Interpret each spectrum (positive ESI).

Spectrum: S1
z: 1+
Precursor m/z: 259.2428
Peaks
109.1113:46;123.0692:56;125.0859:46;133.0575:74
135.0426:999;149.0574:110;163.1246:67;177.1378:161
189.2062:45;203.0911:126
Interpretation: Composition C19H31+; not identified further. A better scan would help confirm this. Some main peaks are unassigned, so the spectrum may be mixed. It comes off at 586 s.

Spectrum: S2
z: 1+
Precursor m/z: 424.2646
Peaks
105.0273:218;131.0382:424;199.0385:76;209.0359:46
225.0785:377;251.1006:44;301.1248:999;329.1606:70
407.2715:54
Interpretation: Composition C30H34NO+; not identified further. A better scan would help confirm this. Some main peaks are unassigned, so the spectrum may be mixed. It comes off at 586 s.

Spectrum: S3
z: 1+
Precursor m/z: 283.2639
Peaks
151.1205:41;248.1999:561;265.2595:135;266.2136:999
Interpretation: Ion formula probably C18H35O2+. Some main peaks are unassigned, so the spectrum may be mixed. It comes off at 588 s.

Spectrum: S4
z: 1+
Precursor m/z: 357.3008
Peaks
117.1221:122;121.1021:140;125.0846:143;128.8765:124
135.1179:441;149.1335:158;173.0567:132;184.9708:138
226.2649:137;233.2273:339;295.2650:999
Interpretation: Ion formula probably C21H41O4+. A better scan would help confirm this. It comes off at 591 s.
Fragment ions: 121.1021 C9H13+ | 135.1179 C10H15+ | 149.1335 C11H17+ | 295.2650 C19H35O2+ (loss of C2H6O2)

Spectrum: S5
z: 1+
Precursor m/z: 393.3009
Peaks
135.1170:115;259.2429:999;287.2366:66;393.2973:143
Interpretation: Ion C24H41O4+, likely [M+H]+ of C24H40O4; structure open. Class: Prenol lipids. It comes off at 593 s.
Fragment ions: 135.1170 C10H15+ | 259.2429 C19H31+ (loss of C5H10O4) | 393.2973 C24H41O4+ (precursor)

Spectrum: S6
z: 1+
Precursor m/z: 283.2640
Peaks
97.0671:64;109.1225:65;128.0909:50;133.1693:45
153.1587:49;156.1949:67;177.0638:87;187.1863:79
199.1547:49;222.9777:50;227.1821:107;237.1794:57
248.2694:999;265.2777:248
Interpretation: Ion formula probably C18H35O2+. A better scan would help confirm this. Some main peaks are unassigned, so the spectrum may be mixed. It comes off at 599 s.

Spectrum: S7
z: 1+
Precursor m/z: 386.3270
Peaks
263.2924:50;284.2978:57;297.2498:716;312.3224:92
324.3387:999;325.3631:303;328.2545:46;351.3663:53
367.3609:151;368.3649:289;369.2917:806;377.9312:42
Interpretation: Ion formula probably C22H44NO4+. Some main peaks are unassigned, so the spectrum may be mixed. It comes off at 601 s.

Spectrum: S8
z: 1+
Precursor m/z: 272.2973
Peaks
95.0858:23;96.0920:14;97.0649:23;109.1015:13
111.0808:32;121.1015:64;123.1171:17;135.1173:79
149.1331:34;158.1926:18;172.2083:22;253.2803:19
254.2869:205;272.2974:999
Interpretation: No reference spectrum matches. No formula scored well. Neutral losses: H2O to 254.2869. It comes off at 604 s.

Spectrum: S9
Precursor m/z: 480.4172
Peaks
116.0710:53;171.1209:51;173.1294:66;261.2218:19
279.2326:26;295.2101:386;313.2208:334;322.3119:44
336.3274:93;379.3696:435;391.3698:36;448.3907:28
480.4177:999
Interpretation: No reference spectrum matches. No formula scored well. Fragments with one fitting formula: 173.1294 C8H17N2O2+, 116.0710 C5H10NO2+. It comes off at 604 s.

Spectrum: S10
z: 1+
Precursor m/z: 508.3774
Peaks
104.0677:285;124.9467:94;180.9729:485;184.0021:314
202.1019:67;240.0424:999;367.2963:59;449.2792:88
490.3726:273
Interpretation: Ion formula probably C26H55NO6P+. It comes off at 606 s.

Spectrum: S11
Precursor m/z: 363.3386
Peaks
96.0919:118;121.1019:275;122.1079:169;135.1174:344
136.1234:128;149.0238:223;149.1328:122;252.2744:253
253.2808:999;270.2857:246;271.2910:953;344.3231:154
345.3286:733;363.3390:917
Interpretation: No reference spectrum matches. No formula scored well. Neutral losses: H2O to 345.3286. Fragments with one fitting formula: 149.1328 C11H17+, 135.1174 C10H15+, 121.1019 C9H13+. It comes off at 606 s.

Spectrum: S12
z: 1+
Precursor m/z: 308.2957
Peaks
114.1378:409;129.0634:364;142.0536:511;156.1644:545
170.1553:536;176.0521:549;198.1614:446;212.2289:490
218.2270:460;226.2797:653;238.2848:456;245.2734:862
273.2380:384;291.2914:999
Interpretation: Ion formula probably C20H38NO+. Some main peaks are unassigned, so the spectrum may be mixed. It comes off at 609 s.

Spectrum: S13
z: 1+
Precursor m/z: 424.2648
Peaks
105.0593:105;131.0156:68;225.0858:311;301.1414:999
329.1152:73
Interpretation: Composition C30H34NO+; not identified further. A better scan would help confirm this. Some main peaks are unassigned, so the spectrum may be mixed. It comes off at 615 s.

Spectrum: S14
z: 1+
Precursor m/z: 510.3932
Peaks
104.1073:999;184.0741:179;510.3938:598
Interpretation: Probably LPC O-18:0, C26H56NO6P, as [M+H]+. It comes off at 617 s.
Fragment ions: 104.1073 C5H14NO+ | 184.0741 C5H15NO4P+ | 510.3938 C26H57NO6P+ (precursor)

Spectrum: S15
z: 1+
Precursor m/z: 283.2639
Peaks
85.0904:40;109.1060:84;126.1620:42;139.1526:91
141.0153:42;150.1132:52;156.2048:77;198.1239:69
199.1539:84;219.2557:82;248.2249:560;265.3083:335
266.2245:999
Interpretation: Ion formula probably C18H35O2+. It comes off at 618 s.

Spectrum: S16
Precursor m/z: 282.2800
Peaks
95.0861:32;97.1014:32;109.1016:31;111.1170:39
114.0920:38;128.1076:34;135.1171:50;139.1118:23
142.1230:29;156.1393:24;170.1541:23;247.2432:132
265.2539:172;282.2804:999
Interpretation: A weak lead: FA 18:1 amide, C18H35NO, [M+H]+. It comes off at 619 s.
Fragment ions: 95.0861 C7H11+ (loss of C11H25NO) | 97.1014 C7H13+ (loss of C11H23NO) | 109.1016 C8H13+ (loss of C10H23NO) | 111.1170 C8H15+ (loss of C10H21NO) | 114.0920 C6H12NO+ (loss of C12H24) | 128.1076 C7H14NO+ (loss of C11H22) | 135.1171 C10H15+ (loss of C8H21NO) | 139.1118 C9H15O+ (loss of C9H21N) | 142.1230 C8H16NO+ (loss of C10H20) | 156.1393 C9H18NO+ (loss of C9H18) | 170.1541 C10H20NO+ (loss of C8H16) | 247.2432 C18H31+ (loss of H2O + NH3) | 265.2539 C18H33O+ (loss of NH3) | 282.2804 C18H36NO+ (precursor)

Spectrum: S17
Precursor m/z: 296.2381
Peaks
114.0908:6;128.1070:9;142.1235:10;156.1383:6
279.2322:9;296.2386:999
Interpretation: Ion formula probably C21H30N+. A better scan would help confirm this. It comes off at 620 s.

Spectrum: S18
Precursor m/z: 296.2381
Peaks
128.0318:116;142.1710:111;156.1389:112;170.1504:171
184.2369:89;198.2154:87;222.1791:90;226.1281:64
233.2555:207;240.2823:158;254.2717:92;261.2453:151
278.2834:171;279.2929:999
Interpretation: Ion formula probably C21H30N+. A better scan would help confirm this. Some main peaks are unassigned, so the spectrum may be mixed. It comes off at 620 s.

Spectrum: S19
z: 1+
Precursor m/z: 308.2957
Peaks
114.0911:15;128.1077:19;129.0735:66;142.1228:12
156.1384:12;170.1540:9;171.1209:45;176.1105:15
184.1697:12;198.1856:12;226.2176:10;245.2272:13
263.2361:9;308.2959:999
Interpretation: Ion formula probably C20H38NO+. A better scan would help confirm this. It comes off at 621 s.

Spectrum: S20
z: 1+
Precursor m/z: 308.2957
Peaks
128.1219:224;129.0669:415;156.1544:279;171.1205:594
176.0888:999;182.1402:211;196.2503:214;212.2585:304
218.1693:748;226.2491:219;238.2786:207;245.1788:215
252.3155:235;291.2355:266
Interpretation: Composition C20H38NO+; not identified further. A better scan would help confirm this. Some main peaks are unassigned, so the spectrum may be mixed. It comes off at 622 s.

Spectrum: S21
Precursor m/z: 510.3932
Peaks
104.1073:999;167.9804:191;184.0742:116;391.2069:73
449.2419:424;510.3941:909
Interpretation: A weak lead: LPC O-18:0, C26H56NO6P, [M+H]+. It comes off at 627 s.
Fragment ions: 104.1073 C5H14NO+ | 184.0742 C5H15NO4P+ | 510.3941 C26H57NO6P+ (precursor)

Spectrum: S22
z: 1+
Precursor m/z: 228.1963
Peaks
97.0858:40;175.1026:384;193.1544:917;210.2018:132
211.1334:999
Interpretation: Ion formula probably C13H26NO2+. A better scan would help confirm this. Some main peaks are unassigned, so the spectrum may be mixed. It comes off at 637 s.

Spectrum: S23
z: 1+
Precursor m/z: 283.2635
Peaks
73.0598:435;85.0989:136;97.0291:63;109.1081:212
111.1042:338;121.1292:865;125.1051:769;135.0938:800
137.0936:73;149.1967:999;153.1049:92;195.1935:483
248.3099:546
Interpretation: Ion formula probably C18H35O2+. A better scan would help confirm this. Some main peaks are unassigned, so the spectrum may be mixed. It comes off at 638 s.

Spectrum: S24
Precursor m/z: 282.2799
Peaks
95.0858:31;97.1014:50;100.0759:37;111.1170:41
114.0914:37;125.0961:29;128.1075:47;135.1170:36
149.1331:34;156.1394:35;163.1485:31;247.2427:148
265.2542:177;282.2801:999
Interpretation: A weak lead: FA 18:1 amide, C18H35NO, [M+H]+. It comes off at 642 s.
Fragment ions: 95.0858 C7H11+ (loss of C11H25NO) | 97.1014 C7H13+ (loss of C11H23NO) | 100.0759 C5H10NO+ (loss of C13H26) | 111.1170 C8H15+ (loss of C10H21NO) | 114.0914 C6H12NO+ (loss of C12H24) | 125.0961 C8H13O+ (loss of C10H23N) | 128.1075 C7H14NO+ (loss of C11H22) | 135.1170 C10H15+ (loss of C8H21NO) | 149.1331 C11H17+ (loss of C7H19NO) | 156.1394 C9H18NO+ (loss of C9H18) | 247.2427 C18H31+ (loss of H2O + NH3) | 265.2542 C18H33O+ (loss of NH3) | 282.2801 C18H36NO+ (precursor)

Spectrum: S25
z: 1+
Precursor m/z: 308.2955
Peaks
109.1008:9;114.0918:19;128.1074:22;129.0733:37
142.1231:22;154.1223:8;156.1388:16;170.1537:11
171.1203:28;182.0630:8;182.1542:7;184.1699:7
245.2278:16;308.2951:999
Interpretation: Ion formula probably C20H38NO+. A better scan would help confirm this. It comes off at 642 s.
Fragment ions: 109.1008 C8H13+ (loss of C12H25NO) | 114.0918 C6H12NO+ (loss of C14H26) | 128.1074 C7H14NO+ (loss of C13H24) | 142.1231 C8H16NO+ (loss of C12H22) | 154.1223 C9H16NO+ (loss of C11H22) | 156.1388 C9H18NO+ (loss of C11H20) | 170.1537 C10H20NO+ (loss of C10H18) | 182.1542 C11H20NO+ (loss of C9H18) | 184.1699 C11H22NO+ (loss of C9H16) | 245.2278 C18H29+ (loss of C2H9NO) | 308.2951 C20H38NO+ (precursor)

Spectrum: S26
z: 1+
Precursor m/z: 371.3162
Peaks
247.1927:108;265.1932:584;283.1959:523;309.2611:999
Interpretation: Composition C22H43O4+; not identified further. A better scan would help confirm this. Some main peaks are unassigned, so the spectrum may be mixed. It comes off at 645 s.

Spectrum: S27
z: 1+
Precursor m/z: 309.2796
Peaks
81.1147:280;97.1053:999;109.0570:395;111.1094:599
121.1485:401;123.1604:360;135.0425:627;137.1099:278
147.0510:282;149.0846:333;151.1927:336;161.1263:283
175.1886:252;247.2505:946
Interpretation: Ion formula probably C20H37O2+. Some main peaks are unassigned, so the spectrum may be mixed. It comes off at 652 s.

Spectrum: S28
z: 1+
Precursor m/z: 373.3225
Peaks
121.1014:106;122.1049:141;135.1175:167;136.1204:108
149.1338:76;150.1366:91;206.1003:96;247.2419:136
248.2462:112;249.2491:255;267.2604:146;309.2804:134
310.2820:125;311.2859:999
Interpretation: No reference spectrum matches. No formula scored well. Fragments with one fitting formula: 135.1175 C10H15+, 121.1014 C9H13+. It comes off at 652 s.

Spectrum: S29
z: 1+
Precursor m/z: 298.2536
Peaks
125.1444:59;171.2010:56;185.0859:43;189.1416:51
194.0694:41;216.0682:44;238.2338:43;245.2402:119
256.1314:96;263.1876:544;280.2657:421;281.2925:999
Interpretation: Ion formula probably C21H32N+. A better scan would help confirm this. Some main peaks are unassigned, so the spectrum may be mixed. It comes off at 659 s.

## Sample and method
Source: Homo sapiens
Instrument: LTQ Orbitrap Velos
Treatment: mock infection
Strain: HEK293T-ACE2
Material: cells
Title: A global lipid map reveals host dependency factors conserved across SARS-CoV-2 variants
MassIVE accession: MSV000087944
